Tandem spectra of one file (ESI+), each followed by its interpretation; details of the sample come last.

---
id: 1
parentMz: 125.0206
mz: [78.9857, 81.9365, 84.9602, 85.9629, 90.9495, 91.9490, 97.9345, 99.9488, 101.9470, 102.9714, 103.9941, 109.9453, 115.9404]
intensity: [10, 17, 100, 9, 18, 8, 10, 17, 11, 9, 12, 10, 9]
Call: Reads as inorganic or metal-containing ion. Confidence 0.65. tR 113 s.

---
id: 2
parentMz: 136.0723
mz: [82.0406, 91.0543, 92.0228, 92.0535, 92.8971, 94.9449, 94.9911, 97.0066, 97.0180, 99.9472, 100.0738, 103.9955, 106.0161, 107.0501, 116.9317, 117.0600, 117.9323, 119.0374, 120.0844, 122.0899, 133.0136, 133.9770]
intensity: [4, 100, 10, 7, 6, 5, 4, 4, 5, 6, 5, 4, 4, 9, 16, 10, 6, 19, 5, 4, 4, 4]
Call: Best ion formula, uncertain: C3H10N3O3+. May be an in-source fragment. Some main peaks are unassigned, so the spectrum may be mixed. tR 101 s.

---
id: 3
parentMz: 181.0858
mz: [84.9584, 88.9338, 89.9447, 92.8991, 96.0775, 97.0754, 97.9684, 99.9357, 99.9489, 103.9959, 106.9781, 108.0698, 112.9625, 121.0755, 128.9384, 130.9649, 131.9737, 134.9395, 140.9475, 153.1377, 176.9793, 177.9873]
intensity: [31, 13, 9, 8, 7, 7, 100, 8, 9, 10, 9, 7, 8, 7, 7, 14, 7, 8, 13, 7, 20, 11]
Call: Best ion formula, uncertain: C10H13O3+. Some main peaks are unassigned, so the spectrum may be mixed. tR 139 s.

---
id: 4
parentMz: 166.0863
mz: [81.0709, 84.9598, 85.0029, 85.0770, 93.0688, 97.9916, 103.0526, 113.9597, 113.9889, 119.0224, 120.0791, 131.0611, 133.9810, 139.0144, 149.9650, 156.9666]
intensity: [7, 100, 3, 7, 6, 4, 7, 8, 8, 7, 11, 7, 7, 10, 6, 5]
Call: Ion formula C9H12NO2+; adduct and structure open. Some main peaks are unassigned, so the spectrum may be mixed. tR 142 s.

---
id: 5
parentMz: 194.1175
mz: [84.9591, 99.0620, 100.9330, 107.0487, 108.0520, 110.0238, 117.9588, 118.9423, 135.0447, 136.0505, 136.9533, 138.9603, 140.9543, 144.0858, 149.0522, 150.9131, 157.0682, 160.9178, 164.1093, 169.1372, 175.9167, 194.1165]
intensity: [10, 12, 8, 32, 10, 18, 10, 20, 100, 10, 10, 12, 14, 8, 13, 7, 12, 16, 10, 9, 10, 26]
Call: C11H16NO2+; most likely C11H15NO2 as [M+H]+. No structure assigned. Confidence 0.81. tR 58 s.
Peak assignments: m/z 107.0487 C7H7O+ (C4H9NO lost); m/z 110.0238 C5H4NO2+ (C6H12 lost); m/z 135.0447 C8H7O2+ (C3H9N lost); m/z 194.1165 C11H16NO2+ precursor

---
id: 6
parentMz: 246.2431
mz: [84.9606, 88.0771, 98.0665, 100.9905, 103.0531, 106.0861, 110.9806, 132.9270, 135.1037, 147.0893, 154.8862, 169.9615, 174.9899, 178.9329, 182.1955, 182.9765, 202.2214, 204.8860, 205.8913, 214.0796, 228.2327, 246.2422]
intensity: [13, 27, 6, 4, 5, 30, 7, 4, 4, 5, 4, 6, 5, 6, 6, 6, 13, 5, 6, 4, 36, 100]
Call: Ion formula C14H32NO2+; adduct and structure open. tR 217 s.

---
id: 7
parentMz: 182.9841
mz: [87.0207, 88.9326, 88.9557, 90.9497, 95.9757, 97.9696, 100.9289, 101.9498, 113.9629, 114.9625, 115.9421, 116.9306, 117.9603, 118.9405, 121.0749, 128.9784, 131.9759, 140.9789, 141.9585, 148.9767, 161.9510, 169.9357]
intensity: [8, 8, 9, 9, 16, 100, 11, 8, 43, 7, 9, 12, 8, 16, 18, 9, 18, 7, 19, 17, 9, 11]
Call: Reads as inorganic or metal-containing ion. Confidence 0.65. tR 61 s.

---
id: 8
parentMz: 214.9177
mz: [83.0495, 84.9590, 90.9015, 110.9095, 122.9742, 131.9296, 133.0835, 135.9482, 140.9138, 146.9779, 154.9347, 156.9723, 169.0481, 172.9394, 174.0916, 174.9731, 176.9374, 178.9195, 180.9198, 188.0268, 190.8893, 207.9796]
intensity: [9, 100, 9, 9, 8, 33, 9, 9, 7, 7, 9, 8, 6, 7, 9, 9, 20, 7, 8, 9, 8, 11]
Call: Reads as inorganic or metal-containing ion. Confidence 0.65. tR 103 s.

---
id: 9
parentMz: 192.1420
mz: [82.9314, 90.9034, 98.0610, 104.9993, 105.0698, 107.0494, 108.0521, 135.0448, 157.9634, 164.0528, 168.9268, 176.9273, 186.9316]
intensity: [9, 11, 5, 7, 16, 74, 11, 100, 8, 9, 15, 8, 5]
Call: No confident match or formula. tR 140 s.

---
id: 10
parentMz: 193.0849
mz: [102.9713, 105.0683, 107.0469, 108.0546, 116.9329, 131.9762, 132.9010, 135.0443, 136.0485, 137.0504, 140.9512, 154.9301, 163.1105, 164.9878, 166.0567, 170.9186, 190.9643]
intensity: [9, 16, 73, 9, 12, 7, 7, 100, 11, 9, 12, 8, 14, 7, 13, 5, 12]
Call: Ion formula C11H13O3+; adduct and structure open. This scan alone may not settle the call. Some main peaks are unassigned, so the spectrum may be mixed. tR 164 s.

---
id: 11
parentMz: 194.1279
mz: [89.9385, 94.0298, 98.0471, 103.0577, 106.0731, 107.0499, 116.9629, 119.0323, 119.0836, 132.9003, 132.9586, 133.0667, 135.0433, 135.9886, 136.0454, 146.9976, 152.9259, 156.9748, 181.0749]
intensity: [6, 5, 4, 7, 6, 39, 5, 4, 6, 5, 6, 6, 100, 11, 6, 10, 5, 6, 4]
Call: Best ion formula, uncertain: C10H16N3O+. This spectrum alone may not be enough to confirm it. tR 131 s.

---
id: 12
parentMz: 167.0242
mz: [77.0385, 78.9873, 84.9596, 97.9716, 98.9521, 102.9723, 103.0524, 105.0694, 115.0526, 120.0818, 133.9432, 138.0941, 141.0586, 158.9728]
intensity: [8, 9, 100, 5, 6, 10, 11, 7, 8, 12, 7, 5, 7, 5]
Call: Small ions: 77.0385 C6H5+. tR 121 s.

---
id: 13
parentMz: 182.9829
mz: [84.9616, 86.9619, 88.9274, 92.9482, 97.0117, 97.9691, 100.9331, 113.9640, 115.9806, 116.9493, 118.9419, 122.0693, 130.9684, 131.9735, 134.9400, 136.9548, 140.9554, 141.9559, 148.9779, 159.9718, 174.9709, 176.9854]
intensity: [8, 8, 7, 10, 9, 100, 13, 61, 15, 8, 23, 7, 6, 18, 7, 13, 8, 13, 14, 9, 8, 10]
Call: Reads as inorganic or metal-containing ion. Confidence 0.65. tR 98 s.

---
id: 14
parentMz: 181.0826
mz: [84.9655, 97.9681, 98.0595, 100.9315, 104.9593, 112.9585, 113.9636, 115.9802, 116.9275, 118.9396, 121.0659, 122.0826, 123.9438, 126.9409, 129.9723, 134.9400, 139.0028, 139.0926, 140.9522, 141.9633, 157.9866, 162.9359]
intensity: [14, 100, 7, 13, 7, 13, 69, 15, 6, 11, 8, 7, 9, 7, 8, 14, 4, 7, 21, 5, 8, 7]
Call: Reads as inorganic or metal-containing ion. This scan alone may not settle the call. Confidence 0.68. tR 117 s.

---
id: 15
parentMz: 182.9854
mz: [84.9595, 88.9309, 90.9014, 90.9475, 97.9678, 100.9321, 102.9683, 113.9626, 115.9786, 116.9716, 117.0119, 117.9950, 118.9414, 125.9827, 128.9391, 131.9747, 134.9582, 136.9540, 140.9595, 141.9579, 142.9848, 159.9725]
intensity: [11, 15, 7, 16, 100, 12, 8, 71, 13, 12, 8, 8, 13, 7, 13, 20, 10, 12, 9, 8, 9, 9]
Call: Reads as inorganic or metal-containing ion. Confidence 0.80. tR 114 s.

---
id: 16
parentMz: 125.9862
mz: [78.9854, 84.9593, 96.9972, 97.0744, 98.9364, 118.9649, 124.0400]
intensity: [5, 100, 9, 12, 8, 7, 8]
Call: Reads as inorganic or metal-containing ion. Confidence 0.65. tR 58 s.

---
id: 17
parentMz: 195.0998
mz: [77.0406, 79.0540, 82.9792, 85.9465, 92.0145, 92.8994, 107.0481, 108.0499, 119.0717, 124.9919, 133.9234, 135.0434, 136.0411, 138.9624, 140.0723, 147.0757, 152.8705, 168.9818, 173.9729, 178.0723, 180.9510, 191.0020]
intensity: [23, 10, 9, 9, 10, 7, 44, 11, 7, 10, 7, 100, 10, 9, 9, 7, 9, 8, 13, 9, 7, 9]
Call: Small ions: 79.0540 C6H7+. tR 181 s.

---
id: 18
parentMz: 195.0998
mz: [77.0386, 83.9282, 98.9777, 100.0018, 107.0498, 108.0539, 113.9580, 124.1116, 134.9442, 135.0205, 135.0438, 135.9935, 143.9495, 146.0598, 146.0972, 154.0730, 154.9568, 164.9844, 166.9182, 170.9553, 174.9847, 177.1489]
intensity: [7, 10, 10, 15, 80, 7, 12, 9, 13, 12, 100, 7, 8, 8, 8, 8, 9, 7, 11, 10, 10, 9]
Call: Small ions: 77.0386 C6H5+. tR 142 s.

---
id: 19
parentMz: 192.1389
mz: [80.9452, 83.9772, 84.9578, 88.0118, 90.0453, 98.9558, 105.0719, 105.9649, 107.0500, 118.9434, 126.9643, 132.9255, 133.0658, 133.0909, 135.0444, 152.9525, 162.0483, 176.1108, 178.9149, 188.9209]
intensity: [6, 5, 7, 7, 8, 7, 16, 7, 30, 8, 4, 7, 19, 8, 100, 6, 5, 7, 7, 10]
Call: Ion formula C12H18NO+; adduct and structure open. This scan alone may not settle the call. Some main peaks are unassigned, so the spectrum may be mixed. tR 139 s.

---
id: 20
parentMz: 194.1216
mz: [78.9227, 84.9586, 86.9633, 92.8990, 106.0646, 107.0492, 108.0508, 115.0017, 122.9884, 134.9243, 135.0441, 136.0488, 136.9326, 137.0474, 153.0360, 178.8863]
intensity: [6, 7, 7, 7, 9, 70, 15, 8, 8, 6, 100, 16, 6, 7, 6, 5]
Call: Unassigned. tR 166 s.

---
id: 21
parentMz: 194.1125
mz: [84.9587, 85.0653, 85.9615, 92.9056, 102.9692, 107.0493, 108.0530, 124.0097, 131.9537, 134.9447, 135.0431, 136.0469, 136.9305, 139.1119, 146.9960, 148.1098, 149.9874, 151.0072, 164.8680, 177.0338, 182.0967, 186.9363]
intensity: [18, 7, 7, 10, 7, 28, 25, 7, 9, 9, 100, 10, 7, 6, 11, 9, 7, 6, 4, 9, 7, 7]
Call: Unassigned. tR 227 s.

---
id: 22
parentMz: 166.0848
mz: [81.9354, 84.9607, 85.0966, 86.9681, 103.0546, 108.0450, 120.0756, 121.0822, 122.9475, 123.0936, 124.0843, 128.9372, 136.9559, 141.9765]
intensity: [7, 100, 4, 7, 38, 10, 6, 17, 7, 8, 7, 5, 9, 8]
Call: Small ions: 108.0450 C6H6NO+, 103.0546 C8H7+. tR 61 s.

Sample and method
Instrument: maXis
Run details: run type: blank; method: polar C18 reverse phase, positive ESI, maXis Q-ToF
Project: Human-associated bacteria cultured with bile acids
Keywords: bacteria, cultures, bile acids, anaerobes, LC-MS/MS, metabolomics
